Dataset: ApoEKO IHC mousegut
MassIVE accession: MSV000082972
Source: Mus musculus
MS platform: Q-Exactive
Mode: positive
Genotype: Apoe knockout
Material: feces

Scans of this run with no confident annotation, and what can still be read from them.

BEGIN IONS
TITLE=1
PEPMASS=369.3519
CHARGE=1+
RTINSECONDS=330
81.0702 60 C6H9+
83.0858 33 C6H11+
95.0857 68 C7H11+
109.1016 65 C8H13+
121.1016 34 C9H13+
123.1173 33 C9H15+
135.1174 60 C10H15+
147.1174 71 C11H15+
149.1330 27 C11H17+
161.1327 65 C12H17+
175.1488 35 C13H19+
264.2690 85
311.2950 57
369.3522 100 precursor
END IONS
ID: Ion formula C27H45+; adduct and structure open. Likely class: Steroids and steroid derivatives.

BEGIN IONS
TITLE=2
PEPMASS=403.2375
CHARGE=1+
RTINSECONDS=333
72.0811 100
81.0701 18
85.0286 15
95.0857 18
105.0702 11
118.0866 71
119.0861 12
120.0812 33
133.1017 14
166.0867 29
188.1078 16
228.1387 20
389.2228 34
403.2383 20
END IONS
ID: By mass alone: 133.1017 C10H13+, 120.0812 C8H10N+, 119.0861 C9H11+, 118.0866 C5H12NO2+, 105.0702 C8H9+, 95.0857 C7H11+, 85.0286 C4H5O2+, 81.0701 C6H9+, 72.0811 C4H10N+. Possible markers: 120.0812 (phenylalanine immonium). Tentative formulas, best first: C18H35N4O4S+ 0.14; C26H31N2O2+ 0.11. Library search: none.

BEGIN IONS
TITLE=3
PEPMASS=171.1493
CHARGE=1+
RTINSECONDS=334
55.0548 3
59.0609 4 C2H7N2+
72.0447 48 C3H6NO+ (C6H13N lost)
83.0857 13 C6H11+ (C3H8N2O lost)
84.0446 20 C4H6NO+ (C5H13N lost)
84.0810 9 C5H10N+ (C4H9NO lost)
86.0966 96 C5H12N+ (C4H7NO lost)
89.0711 82 C3H9N2O+ (C6H10 lost)
112.0759 4
126.0917 3
130.0504 24
130.0868 22
132.1024 29
171.1495 100 precursor
END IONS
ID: C9H19N2O+; most likely C9H18N2O as [M+H]+. No structure assigned.
Ranked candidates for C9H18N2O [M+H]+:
0.44 3-Cyclohexyl-1,1-dimethylurea, CN(C)C(=O)NC1CCCCC1
0.56 other

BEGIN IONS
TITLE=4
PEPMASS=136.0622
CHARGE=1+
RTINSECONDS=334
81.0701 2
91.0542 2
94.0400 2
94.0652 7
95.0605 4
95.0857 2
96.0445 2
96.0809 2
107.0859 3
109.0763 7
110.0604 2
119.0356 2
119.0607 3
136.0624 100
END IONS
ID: Tentative composition C5H6N5+.

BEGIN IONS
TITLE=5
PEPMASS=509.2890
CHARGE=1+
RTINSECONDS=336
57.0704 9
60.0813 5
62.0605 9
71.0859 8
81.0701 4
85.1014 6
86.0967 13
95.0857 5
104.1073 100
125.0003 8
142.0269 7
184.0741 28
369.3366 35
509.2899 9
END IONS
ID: By mass alone: 104.1073 C5H14NO+, 86.0967 C5H12N+, 85.1014 C6H13+, 71.0859 C5H11+, 62.0605 C2H8NO+, 60.0813 C3H10N+, 57.0704 C4H9+. Possible markers: 104.1073 (choline). No confident formula. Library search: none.

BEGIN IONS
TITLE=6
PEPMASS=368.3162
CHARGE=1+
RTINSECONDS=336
69.0703 5 C5H9+
72.0811 13 C4H10N+
81.0701 5 C6H9+
83.0858 3
86.0966 100 C5H12N+
87.1000 5
95.0857 4 C7H11+
109.1015 3
118.0866 10 C5H12NO2+
121.1016 4
132.1025 66 C6H14NO2+
133.1058 4
135.1174 4 C10H15+
161.1327 3
END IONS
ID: A weak lead: FA 16:1 amide of leucine, C22H41NO3, [M+H]+.

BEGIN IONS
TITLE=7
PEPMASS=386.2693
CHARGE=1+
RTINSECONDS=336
67.0547 35 C5H7+
79.0545 39 C6H7+
81.0701 31 C6H9+
84.0810 37 C5H10N+
91.0544 42 C7H7+
93.0701 37 C7H9+
94.0653 40 C6H8N+
95.0857 36 C7H11+
104.0531 45
105.0702 41 C8H9+
150.0587 65
165.0914 42 C10H13O2+
265.2725 49
386.2694 100 precursor
END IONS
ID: Ion formula C24H36NO3+; adduct and structure open. A better scan would help confirm this.

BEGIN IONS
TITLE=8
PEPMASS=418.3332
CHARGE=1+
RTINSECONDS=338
57.0704 13 C4H9+
67.0546 5 C5H7+
81.0701 7 C6H9+
86.0966 61 C5H12N+
91.0543 4 C7H7+
93.0701 6 C7H9+
95.0857 8 C7H11+
105.0701 5 C8H9+
119.0860 7 C9H11+
121.1016 5 C9H13+
132.1025 35 C6H14NO2+
133.1017 6 C10H13+
171.1383 100 C10H19O2+
287.2374 7 C20H31O+
END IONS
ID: Probably FA 20:4 amide of leucine, C26H43NO3, as [M+H]+.
